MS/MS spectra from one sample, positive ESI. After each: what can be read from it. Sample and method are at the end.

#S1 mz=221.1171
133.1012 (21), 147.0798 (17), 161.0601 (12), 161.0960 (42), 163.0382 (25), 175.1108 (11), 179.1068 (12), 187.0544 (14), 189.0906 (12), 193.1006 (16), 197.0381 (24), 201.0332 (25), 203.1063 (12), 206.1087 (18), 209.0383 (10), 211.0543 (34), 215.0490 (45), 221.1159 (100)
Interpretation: Ion formula probably C13H17O3+. RT 12.0 min.

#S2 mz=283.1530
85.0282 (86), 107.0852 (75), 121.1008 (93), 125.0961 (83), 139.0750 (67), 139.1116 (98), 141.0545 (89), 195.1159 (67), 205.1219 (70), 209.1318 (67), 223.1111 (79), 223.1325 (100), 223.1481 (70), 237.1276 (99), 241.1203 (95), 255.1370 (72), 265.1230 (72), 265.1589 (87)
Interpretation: Ion formula probably C15H23O5+. This scan alone may not settle the call. RT 12.0 min.
Annotated peaks: 223.1325: C13H19O3+ (loss of C2H4O2) | 205.1219: C13H17O2+ (loss of C2H6O3) | 141.0545: C7H9O3+ (loss of C8H14O2) | 139.1116: C9H15O+ (loss of C6H8O4) | 139.0750: C8H11O2+ (loss of C7H12O3) | 125.0961: C8H13O+ (loss of C7H10O4) | 121.1008: C9H13+ (loss of C6H10O5) | 107.0852: C8H11+ (loss of C7H12O5) | 85.0282: C4H5O2+ (loss of C11H18O3)

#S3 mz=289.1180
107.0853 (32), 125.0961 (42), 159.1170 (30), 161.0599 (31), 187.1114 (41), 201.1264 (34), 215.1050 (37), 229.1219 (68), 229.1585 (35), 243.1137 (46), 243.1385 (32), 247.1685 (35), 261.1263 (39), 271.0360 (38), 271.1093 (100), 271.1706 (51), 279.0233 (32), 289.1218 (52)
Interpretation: Ion formula probably C15H17N2O4+. RT 12.0 min.

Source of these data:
Source given for the study: environmental samples
Mass spectrometer: Q Exactive
Preparation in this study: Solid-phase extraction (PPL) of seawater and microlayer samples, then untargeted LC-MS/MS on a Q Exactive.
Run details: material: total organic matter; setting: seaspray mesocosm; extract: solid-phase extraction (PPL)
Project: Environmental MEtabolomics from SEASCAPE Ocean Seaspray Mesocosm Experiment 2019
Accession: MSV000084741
